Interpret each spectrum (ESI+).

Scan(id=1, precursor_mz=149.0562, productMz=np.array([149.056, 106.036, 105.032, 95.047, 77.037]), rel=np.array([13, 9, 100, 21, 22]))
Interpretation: Best ion formula, uncertain: C4H9N2O4+. May be an in-source fragment. Some main peaks are unassigned, so the spectrum may be mixed. Elutes at 4.6 min.

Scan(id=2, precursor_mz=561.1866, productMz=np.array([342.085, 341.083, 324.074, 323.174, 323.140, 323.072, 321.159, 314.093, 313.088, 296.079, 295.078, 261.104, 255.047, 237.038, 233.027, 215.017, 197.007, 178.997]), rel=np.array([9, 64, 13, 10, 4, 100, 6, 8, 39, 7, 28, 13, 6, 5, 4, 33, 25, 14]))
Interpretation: Candidate ion formulas, none certain: C30H29N2O9+ (score 0.29, explains 98%). Elutes at 4.6 min.

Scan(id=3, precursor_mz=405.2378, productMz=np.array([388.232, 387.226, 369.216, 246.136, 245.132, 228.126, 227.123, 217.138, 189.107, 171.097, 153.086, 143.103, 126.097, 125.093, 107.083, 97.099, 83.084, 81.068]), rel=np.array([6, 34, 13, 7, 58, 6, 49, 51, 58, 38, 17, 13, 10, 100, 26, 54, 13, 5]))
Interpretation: Neutral losses: H2O to 387.226, 2 H2O to 369.216. Small ions: 83.084 C6H11+. Elutes at 4.7 min.

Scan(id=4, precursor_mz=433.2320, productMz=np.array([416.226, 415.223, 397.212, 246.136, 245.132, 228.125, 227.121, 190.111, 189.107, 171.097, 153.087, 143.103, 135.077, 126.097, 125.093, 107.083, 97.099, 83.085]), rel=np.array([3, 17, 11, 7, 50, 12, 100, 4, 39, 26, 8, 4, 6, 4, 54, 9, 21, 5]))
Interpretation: Neutral losses: H2O to 415.223, 2 H2O to 397.212. Elutes at 4.9 min.

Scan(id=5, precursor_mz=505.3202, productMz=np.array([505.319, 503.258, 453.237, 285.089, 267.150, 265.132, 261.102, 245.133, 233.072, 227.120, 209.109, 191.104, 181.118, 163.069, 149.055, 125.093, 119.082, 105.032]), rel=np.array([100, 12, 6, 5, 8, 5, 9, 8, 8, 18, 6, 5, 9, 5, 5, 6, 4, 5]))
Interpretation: Best ion formula, uncertain: C27H46NaO7+. This ion alone may not settle the call. Elutes at 5.0 min.

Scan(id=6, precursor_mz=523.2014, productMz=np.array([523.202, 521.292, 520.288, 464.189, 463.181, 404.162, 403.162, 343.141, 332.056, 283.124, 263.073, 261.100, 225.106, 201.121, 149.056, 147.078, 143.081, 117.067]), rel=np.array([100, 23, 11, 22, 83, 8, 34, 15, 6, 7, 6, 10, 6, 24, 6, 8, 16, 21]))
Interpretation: Neutral losses: C2H4O2 to 463.181, C6H12O6 to 343.141. Elutes at 5.0 min.

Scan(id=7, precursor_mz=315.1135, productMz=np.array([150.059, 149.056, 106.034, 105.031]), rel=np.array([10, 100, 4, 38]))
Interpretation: Candidate ion formulas, none certain: C12H19N4O4S+ (score 0.09, explains 100%). Elutes at 5.2 min.

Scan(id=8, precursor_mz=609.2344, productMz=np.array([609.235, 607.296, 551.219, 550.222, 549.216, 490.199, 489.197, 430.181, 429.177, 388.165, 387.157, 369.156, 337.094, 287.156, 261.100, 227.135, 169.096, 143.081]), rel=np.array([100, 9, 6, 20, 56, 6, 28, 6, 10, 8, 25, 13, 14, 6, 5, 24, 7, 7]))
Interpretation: Best ion formula, uncertain: C31H38NaO11+. This scan alone may not settle the call. (p = 0.72). Elutes at 5.3 min.
Assigned peaks: 261.100 C11H17O7+ | 337.094 C16H17O8+ | 489.197 C29H29O7+

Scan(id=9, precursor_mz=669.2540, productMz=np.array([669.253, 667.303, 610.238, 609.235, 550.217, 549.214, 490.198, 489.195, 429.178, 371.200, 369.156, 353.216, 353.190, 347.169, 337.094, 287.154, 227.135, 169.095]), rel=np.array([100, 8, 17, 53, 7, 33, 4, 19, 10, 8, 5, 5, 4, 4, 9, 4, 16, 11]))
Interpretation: Neutral losses: C2H4O2 to 609.235, C6H12O6 to 489.195. Elutes at 5.4 min.

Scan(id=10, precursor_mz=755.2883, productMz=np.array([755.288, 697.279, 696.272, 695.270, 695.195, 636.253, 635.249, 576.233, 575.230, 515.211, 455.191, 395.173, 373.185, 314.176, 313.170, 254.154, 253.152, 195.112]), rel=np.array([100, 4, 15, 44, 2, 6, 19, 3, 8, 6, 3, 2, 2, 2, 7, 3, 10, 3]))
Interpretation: Neutral losses: C2H4O2 to 695.270, C6H12O6 to 575.230. Elutes at 5.5 min.

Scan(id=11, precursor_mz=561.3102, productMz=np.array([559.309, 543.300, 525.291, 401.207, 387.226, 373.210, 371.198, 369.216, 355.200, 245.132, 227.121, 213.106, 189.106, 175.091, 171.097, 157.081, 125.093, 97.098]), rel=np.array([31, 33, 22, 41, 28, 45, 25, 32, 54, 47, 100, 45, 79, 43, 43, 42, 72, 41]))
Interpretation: Neutral losses: H2O to 543.300, 2 H2O to 525.291. Elutes at 5.5 min.

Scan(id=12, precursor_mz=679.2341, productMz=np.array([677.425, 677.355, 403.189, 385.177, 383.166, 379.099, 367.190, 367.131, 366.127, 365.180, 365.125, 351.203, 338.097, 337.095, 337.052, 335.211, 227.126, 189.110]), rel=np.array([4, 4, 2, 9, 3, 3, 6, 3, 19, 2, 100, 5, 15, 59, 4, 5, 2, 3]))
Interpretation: Candidate ion formulas, none certain: C43H35O8+ (score 0.26, explains 87%). Elutes at 5.6 min.

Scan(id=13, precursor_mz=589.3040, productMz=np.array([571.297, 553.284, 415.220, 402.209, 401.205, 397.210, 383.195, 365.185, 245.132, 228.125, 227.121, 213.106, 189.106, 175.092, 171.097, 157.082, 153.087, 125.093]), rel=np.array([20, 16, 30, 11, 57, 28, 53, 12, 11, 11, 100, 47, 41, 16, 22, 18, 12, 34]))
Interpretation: Neutral losses: H2O to 571.297, 2 H2O to 553.284. Elutes at 5.6 min.

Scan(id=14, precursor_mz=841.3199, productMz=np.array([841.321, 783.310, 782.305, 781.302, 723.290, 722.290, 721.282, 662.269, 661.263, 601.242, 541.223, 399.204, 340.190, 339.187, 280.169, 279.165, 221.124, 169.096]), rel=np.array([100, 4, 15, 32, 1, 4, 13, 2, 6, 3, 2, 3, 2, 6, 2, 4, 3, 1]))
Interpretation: Neutral losses: C2H4O2 to 781.302, C6H12O6 to 661.263. Elutes at 5.7 min.

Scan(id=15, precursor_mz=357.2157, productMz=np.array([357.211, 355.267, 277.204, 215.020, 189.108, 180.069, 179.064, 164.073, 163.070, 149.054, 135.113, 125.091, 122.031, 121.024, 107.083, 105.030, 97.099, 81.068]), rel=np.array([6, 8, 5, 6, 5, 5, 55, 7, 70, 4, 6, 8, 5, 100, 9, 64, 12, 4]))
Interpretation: Best ion formula, uncertain: C16H29N4O5+. This spectrum alone may not be enough to confirm it. (p = 0.64). Elutes at 5.8 min.
Assigned peaks: 105.030 C2H5N2O3+ | 107.083 C3H11N2O2+ | 121.024 C2H5N2O4+ | 135.113 C5H15N2O2+ | 149.054 C4H9N2O4+ | 163.070 C5H11N2O4+ | 357.211 C16H29N4O5+ precursor

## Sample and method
Species: Homo sapiens
MS platform: maXis
Preparation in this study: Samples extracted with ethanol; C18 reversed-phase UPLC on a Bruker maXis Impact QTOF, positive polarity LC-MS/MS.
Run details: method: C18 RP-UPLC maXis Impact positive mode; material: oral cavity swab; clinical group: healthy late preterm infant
